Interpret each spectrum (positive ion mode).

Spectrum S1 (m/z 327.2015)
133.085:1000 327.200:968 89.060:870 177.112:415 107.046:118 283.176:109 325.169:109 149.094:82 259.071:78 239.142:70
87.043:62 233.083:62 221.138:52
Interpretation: [M+H]+ of C14H30O8; best candidate, uncertain: heptaethylene glycol, OCCOCCOCCOCCOCCOCCOCCO. A better scan would help confirm this. Elutes at 2.0 min.
Structure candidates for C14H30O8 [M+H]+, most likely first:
heptaethylene glycol, OCCOCCOCCOCCOCCOCCOCCO, p=54%
CCOC(O)COCCOCCOCCOCCOCCO, p=3%
other, p=43%
Annotated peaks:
87.043 = C4H7O2+
89.060 = C4H9O2+
133.085 = C6H13O3+
177.112 = C8H17O4+
221.138 = C10H21O5+
327.200 = C14H31O8+ precursor

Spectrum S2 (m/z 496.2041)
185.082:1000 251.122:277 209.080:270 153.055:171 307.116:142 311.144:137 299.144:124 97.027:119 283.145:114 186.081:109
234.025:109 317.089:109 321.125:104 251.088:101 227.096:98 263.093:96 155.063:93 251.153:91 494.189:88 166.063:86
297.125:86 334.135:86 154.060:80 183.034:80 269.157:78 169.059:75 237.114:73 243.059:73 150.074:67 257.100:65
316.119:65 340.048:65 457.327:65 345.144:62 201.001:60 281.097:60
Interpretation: Ion formula probably C20H34NO13+. Elutes at 1.9 min.

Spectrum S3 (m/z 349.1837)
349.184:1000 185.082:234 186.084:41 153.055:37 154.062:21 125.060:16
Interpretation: The ion is C14H30NaO8+. Another ion of the same compound would help confirm this. Elutes at 2.0 min.

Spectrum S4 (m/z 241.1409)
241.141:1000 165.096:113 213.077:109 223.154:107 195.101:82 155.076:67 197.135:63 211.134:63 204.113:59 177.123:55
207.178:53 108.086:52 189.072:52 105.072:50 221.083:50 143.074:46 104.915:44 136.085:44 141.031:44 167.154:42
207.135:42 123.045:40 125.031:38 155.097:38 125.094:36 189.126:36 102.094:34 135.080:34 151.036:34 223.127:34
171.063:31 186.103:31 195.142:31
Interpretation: Ion formula probably C11H22NaO4+. A better scan would help confirm this. Elutes at 2.1 min.

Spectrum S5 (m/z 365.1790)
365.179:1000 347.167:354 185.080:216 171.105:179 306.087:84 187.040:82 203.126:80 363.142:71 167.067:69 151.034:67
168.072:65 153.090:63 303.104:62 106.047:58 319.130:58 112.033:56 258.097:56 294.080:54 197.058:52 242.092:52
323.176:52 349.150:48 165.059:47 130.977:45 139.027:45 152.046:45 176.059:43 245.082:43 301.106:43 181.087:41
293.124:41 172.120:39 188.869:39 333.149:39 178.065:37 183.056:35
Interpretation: Losses from the precursor: H2O to 347.167, C6H10O5 to 203.126. Elutes at 1.9 min.

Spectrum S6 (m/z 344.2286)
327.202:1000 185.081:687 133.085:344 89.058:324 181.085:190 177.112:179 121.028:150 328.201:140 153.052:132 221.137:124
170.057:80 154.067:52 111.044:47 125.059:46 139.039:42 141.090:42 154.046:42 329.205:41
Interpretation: Ion formula probably C14H34NO8+. A better scan would help confirm this. Elutes at 2.0 min.

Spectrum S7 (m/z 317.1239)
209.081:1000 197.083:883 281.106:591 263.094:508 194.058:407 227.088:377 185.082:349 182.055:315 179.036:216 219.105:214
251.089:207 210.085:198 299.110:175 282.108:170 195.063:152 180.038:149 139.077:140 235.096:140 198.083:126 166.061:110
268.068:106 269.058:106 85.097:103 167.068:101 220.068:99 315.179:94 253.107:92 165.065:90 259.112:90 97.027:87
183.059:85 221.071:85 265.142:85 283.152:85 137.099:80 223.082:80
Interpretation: The ion is C14H21O8+. A better scan would help confirm this. Elutes at 1.9 min.

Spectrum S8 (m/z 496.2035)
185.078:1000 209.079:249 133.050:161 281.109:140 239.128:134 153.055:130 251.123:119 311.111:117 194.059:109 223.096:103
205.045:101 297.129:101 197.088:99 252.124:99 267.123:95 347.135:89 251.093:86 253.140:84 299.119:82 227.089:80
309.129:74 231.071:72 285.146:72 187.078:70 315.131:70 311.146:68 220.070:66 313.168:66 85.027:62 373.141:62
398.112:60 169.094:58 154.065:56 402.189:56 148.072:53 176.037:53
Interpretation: Ion formula probably C20H34NO13+. Elutes at 1.9 min.

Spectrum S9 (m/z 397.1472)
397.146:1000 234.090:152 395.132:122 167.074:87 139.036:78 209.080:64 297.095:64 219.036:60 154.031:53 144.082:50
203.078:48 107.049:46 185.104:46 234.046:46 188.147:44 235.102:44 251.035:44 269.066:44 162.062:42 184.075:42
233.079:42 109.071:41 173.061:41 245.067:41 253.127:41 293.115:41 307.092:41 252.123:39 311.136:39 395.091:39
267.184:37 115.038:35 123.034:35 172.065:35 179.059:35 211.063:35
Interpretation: Ion formula probably C17H26NaO9+. A better scan would help confirm this. Elutes at 2.0 min.

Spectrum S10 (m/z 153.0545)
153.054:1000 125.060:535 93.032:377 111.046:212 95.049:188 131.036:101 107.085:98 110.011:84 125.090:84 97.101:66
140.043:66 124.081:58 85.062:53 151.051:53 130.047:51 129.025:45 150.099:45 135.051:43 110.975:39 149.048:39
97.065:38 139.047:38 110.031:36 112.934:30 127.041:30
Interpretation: C8H9O3+; most likely C8H8O3 as [M+H]+. No structure assigned. Elutes at 2.1 min.

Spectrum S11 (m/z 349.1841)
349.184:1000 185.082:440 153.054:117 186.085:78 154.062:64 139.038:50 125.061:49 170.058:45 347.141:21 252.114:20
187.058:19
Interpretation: The ion is C14H30NaO8+. Another ion of the same compound would help confirm this. Elutes at 2.0 min.

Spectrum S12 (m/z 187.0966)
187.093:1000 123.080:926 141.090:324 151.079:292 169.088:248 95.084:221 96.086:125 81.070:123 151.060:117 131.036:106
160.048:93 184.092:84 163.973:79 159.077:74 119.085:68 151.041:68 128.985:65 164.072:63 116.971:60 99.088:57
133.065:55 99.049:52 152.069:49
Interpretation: Losses from the precursor: CH2O2 to 141.090, CH2O2 + H2O to 123.080. Low-mass fragments fit 123.080 C8H11O+, 119.085 C9H11+, 81.070 C6H9+. Elutes at 2.1 min.

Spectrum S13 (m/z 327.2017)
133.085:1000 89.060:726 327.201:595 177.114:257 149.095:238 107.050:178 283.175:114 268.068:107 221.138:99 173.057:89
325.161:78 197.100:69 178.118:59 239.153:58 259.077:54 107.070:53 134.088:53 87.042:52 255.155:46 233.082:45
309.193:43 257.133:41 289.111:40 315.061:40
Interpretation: [M+H]+ of C14H30O8, probably heptaethylene glycol, OCCOCCOCCOCCOCCOCCOCCO. A better scan would help confirm this. Elutes at 2.0 min.
Structure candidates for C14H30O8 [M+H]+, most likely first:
heptaethylene glycol, OCCOCCOCCOCCOCCOCCOCCO, p=89%
other, p=11%
Annotated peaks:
89.060 = C4H9O2+ from *CCOCCO
107.050 = C7H7O+
107.070 = C4H11O3+ from *OCCOCCO
133.085 = C6H13O3+ from *CCOCCOCCO
221.138 = C10H21O5+ from *CCOCCOCCOCCOCCO
283.175 = C12H27O7+ (loss of C2H4O)
327.201 = C14H31O8+ precursor

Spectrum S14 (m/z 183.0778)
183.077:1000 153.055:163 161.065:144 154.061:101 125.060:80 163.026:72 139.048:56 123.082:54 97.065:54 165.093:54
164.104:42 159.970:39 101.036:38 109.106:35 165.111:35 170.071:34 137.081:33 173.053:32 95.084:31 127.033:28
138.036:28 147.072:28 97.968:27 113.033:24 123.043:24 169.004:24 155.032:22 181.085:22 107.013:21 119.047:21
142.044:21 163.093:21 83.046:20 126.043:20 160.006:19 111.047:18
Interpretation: Ion formula probably C6H16O4P+. A better scan would help confirm this. Elutes at 2.0 min.

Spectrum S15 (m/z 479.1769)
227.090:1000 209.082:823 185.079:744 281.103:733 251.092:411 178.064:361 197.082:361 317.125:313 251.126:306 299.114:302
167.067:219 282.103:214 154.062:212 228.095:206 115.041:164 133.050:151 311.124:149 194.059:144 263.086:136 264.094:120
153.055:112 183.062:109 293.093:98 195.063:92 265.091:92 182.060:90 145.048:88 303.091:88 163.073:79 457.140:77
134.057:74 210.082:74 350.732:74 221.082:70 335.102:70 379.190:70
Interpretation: The ion is C20H31O13+. A better scan would help confirm this. Elutes at 1.9 min.
